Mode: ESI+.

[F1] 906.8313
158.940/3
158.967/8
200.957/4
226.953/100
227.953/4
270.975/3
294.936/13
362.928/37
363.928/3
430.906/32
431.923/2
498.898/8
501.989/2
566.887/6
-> Probably not a sample metabolite as such: salt cluster ion, C13H13O26Na14+. A better scan would help confirm this. Confidence 0.88. RT 714 s.

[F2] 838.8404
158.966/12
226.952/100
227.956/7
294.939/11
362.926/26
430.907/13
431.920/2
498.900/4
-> Probably not a sample metabolite as such: salt cluster ion, C12H8O20F6Na11+. Confidence 0.89. RT 717 s.

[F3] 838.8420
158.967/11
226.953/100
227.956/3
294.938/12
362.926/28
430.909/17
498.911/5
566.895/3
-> Probably not a sample metabolite as such: salt cluster ion, C12H8O20F6Na11+. Confidence 0.89. RT 719 s.

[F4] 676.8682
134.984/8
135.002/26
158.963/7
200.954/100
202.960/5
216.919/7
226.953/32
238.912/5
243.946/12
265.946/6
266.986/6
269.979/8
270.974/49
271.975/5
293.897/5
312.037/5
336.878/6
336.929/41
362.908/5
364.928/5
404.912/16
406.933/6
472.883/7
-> Reads as inorganic or metal-containing ion. Confidence 0.80. RT 722 s.

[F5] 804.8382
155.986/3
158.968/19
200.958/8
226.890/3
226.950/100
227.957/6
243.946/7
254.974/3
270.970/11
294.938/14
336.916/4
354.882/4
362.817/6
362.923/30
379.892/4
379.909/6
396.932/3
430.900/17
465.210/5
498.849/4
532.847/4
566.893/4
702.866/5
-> Probably not a sample metabolite as such: salt cluster ion, C11H9O19F6Na9K+. A better scan would help confirm this. Confidence 0.74. RT 723 s.

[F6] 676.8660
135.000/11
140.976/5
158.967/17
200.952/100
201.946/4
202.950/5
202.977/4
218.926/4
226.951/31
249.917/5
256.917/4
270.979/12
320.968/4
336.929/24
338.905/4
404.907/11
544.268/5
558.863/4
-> Reads as inorganic or metal-containing ion. Confidence 0.80. RT 727 s.

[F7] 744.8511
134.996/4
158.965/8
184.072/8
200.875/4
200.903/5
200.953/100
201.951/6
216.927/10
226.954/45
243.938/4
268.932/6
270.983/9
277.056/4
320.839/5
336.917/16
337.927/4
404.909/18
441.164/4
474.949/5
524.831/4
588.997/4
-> Probably not a sample metabolite as such: salt cluster ion, C9H11N2O22Na9K+. Confidence 0.62. RT 728 s.

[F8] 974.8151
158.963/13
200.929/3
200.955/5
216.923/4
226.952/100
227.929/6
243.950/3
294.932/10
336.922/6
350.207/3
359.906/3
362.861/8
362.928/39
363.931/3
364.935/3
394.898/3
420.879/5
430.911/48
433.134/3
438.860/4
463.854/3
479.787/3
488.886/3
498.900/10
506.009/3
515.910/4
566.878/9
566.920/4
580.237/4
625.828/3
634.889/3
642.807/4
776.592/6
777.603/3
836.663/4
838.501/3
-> Probably not a sample metabolite as such: salt cluster ion, C14H14O28Na15+. Confidence 0.65. RT 730 s.

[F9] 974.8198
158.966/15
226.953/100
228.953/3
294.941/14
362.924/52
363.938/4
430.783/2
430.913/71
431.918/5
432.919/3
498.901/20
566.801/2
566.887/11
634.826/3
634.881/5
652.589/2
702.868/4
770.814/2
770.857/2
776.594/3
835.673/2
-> Probably not a sample metabolite as such: salt cluster ion, C14H14O28Na15+. Confidence 0.65. RT 733 s.

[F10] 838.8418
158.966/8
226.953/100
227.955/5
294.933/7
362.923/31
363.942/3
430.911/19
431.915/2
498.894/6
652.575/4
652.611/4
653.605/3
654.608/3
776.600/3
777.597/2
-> Probably not a sample metabolite as such: salt cluster ion, C12H8O20F6Na11+. Confidence 0.89. RT 737 s.

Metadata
Source given for the study: animalia
Mass spectrometer: maXis
Preparation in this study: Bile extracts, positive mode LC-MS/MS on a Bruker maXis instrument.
Method: positive mode LC-MS/MS, maXis
Material: bile
Project: Bile Extracts from over 1600 animals Positive mode
